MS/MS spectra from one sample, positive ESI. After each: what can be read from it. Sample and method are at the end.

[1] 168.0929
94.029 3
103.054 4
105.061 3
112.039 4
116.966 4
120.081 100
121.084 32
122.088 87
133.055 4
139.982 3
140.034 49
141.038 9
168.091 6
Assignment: Ion formula C9H12NO2+; adduct and structure open. The selected precursor is its M+2 isotope peak. The spectrum may be mixed. Observed at 2.6 min. Energy setting: 30.

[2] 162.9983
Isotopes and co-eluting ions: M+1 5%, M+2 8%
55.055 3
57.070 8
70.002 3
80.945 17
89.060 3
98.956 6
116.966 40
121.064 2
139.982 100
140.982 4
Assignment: Reads as inorganic or metal-containing ion. (p = 0.80). Observed at 2.6 min. Energy setting: 30.

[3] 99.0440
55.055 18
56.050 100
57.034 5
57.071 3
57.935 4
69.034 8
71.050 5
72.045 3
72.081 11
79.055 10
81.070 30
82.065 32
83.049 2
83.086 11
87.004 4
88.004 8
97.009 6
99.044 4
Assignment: Ion formula C5H7O2+; adduct and structure open. Possibly formed in the source. Some main peaks are unassigned, so the spectrum may be mixed. The spectrum may be mixed. Observed at 2.6 min. Energy setting: 30.

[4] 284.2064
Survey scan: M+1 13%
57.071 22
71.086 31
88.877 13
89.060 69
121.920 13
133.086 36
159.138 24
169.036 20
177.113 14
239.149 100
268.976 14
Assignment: Likely formula C12H26O6 ([M+NH4]+, ion C12H30NO6+). Class: Organooxygen compounds. This scan alone may not settle the call. (p = 0.86). Observed at 2.7 min. Energy setting: 30.
Annotated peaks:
239.149 = C10H23O6+ (loss of C2H7N)
159.138 = C9H19O2+
89.060 = C4H9O2+
71.086 = C5H11+
57.071 = C4H9+
Ranked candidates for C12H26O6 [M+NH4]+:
3,6,9,12,15-Pentaoxaheptadecan-1-ol, CCOCCOCCOCCOCCOCCO (49%)
other (51%)

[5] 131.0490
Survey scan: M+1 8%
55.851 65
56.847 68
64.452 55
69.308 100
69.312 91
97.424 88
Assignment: Ion formula probably C9H7O+. This scan alone may not settle the call. Some main peaks are unassigned, so the spectrum may be mixed. Observed at 2.7 min. Energy setting: 30.

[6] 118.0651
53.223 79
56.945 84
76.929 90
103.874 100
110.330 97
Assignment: Ion formula probably C8H8N+. Some main peaks are unassigned, so the spectrum may be mixed. The spectrum may be mixed. Observed at 2.7 min. Energy setting: 30.

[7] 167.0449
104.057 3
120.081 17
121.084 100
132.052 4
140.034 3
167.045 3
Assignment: Ion formula probably C7H7N2O3+. The call may need more than this one scan. Some main peaks are unassigned, so the spectrum may be mixed. The spectrum may be mixed. Observed at 2.7 min. Energy setting: 30.

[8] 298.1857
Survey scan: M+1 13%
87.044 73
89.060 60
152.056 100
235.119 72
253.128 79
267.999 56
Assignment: Ion formula probably C12H28NO7+. This scan alone may not settle the call. (p = 0.69). Observed at 2.8 min. Energy setting: 30.
Annotated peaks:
253.128 = C10H21O7+ (loss of C2H7N)
235.119 = C10H19O6+ (loss of C2H9NO)
89.060 = C4H9O2+
87.044 = C4H7O2+

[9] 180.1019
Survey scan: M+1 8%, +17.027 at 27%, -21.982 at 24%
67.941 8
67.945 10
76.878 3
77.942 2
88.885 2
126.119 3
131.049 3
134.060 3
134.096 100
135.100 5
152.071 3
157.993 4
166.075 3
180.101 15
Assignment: Tentatively N-Methylphenylalanine, CNC(Cc1ccccc1)C(=O)O (C10H13NO2, [M+H]+). Class: Carboxylic acids and derivatives. This scan alone may not settle the call. (p = 0.60). Observed at 2.8 min. Energy setting: 30.
Annotated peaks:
180.101 = precursor
134.096 = C9H12N+ (loss of CH2O2)
Ranked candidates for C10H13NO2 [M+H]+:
N-Methylphenylalanine, CNC(Cc1ccccc1)C(=O)O (60%)
other (40%)

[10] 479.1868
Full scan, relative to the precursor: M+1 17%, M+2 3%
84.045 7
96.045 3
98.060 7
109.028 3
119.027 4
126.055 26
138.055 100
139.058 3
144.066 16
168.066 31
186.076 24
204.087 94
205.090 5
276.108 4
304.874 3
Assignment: Likely (NAG)(NAM)-None, CC(=O)NC1C(OC2C(CO)OC(O)C(NC(C)=O)C2OC(C)C(=O)O)OC(CO)C(O)C1O or a close isomer (C19H32N2O13, [M+H-H2O]+). Class: Organooxygen compounds. (p = 0.82). Observed at 2.8 min. Energy setting: 30.
Annotated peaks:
204.087 = C8H14NO5+
186.076 = C8H12NO4+
168.066 = C8H10NO3+
144.066 = C6H10NO3+
138.055 = C7H8NO2+
126.055 = C6H8NO2+
98.060 = C5H8NO+
84.045 = C4H6NO+
Ranked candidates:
(NAG)(NAM)-None, CC(=O)NC1C(OC2C(CO)OC(O)C(NC(C)=O)C2OC(C)C(=O)O)OC(CO)C(O)C1O as [M+H-H2O]+ (48%)
(NAG)(anNAM)-None, CC(=O)NC1C(OC2C3COC(O3)C(NC(C)=O)C2OC(C)C(=O)O)OC(CO)C(O)C1O as [M+H]+ (7%)
beta-MurNAc-(1->4)-GlcpNAc, CC(=O)NC1C(O)OC(CO)C(OC2OC(CO)C(O)C(OC(C)C(=O)O)C2NC(C)=O)C1O as [M+H-H2O]+ (7%)
CC(=O)NC1C(OC(=O)C(C)OC2C(O)C(CO)OC(O)C2NC(C)=O)OC(CO)C(O)C1O as [M+H-H2O]+ (3%)
other (35%)

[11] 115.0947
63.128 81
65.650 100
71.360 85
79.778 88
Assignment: Ion formula probably C6H12NO+. The selected precursor is its M+1 isotope peak. The spectrum may be mixed. Observed at 2.8 min. Energy setting: 30.

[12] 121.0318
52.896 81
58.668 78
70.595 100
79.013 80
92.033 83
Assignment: Ion formula probably C4H9O2S+. Some main peaks are unassigned, so the spectrum may be mixed. The spectrum may be mixed. Observed at 2.9 min. Energy setting: 30.

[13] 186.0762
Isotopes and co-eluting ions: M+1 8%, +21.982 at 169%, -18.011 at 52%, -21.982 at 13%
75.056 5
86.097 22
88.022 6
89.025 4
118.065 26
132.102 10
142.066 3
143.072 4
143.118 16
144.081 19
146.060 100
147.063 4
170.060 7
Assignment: Ion formula probably C8H12NO4+. This scan alone may not settle the call. Some main peaks are unassigned, so the spectrum may be mixed. Observed at 3.0 min. Energy setting: 30.

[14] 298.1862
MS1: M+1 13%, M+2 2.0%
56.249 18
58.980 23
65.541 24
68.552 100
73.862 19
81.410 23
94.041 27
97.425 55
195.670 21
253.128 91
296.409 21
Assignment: Ion formula C12H28NO7+; adduct and structure open. This scan alone may not settle the call. Some main peaks are unassigned, so the spectrum may be mixed. Observed at 3.0 min. Energy setting: 30.

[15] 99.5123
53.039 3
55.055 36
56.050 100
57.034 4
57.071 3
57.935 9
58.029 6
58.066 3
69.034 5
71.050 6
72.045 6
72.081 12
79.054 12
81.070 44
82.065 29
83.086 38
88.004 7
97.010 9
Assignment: Unknown. The spectrum may be mixed. Observed at 3.1 min. Energy setting: 30.

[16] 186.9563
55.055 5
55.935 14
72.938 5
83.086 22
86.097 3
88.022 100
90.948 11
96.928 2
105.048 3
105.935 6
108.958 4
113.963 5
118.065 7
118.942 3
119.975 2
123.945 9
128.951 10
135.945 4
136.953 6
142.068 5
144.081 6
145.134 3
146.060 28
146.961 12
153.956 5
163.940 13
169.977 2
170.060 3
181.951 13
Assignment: Likely iron adduct ion: FeC4H5NO4+. This scan alone may not settle the call. (p = 0.95) The spectrum may be mixed. Observed at 3.1 min. Energy setting: 30.

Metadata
Acquired on: Thermo Scientific Q Exactive Plus
Repository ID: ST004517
